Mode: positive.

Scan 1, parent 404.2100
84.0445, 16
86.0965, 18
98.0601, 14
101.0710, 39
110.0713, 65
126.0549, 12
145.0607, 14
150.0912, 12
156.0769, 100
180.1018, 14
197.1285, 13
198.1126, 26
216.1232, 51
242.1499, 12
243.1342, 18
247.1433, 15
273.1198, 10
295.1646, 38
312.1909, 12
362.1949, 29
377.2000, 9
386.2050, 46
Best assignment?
Small ions: 101.0710 C4H9N2O+, 86.0965 C5H12N+, 84.0445 C4H6NO+. No confident formula. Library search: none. Eluted at 0.7 min.

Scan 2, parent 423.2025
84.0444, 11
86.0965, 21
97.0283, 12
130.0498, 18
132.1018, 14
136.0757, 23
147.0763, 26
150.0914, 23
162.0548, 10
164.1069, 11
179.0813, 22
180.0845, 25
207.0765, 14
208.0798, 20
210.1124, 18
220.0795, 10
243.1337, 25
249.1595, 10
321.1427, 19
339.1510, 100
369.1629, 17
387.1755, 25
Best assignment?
Small ions: 130.0498 C5H8NO3+, 86.0965 C5H12N+, 84.0444 C4H6NO+. Candidate ion formulas, none certain: C23H27N4O4+, score 0.12. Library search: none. Eluted at 0.8 min.

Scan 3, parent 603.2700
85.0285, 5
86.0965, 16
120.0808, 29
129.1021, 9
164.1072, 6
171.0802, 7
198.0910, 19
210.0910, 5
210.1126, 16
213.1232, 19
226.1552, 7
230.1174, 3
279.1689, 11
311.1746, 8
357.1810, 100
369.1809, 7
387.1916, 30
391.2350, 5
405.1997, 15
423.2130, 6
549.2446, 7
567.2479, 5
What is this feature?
Small ions: 120.0808 C8H10N+, 86.0965 C5H12N+, 85.0285 C4H5O2+. No confident formula. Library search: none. Eluted at 2.2 min.

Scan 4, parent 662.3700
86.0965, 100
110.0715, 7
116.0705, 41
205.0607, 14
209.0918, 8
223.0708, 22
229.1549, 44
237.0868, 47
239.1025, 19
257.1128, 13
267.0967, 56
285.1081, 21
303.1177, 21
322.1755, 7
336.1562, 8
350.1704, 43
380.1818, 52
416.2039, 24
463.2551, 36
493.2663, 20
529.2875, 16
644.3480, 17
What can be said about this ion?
Small ions: 116.0705 C5H10NO2+, 86.0965 C5H12N+. No confident formula. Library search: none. Eluted at 2.5 min.

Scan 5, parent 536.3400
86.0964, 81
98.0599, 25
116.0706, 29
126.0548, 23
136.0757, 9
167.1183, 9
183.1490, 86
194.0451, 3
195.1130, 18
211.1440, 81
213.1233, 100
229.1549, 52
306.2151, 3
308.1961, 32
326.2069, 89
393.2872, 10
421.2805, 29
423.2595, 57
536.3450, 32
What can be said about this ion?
Best ion formula, uncertain: C27H46N5O6+. A better scan would help confirm this. Eluted at 2.6 min.

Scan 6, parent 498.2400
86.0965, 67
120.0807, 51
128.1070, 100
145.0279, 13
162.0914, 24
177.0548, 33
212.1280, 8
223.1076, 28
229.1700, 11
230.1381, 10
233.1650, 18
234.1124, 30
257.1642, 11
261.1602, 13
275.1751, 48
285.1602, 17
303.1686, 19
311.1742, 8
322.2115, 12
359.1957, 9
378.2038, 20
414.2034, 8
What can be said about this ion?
Peaks explained: 128.1070 C7H14NO+, 120.0807 C8H10N+, 86.0965 C5H12N+. C23H36N3O9+; most likely C23H35N3O9 as [M+H]+. No structure assigned. Eluted at 2.6 min.

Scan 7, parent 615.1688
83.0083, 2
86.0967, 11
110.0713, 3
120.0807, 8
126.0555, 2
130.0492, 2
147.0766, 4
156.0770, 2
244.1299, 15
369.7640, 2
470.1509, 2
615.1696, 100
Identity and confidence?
Small ions: 126.0555 C6H8NO2+, 120.0807 C8H10N+, 86.0967 C5H12N+. No confident formula. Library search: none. Eluted at 2.7 min.

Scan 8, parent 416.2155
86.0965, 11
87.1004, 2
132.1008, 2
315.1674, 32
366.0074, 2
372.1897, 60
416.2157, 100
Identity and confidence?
C20H31N3NaO5+; most likely C20H31N3O5 as [M+Na]+. No structure assigned. Eluted at 3.0 min.

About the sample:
Organism or sample type: Zea mays, Bacillus subtilis
MS platform: Q-Exactive
Preparation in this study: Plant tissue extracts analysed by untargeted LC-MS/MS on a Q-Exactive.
Run details: material: seed; time: time point T2
Dataset: Corn Time Laps II
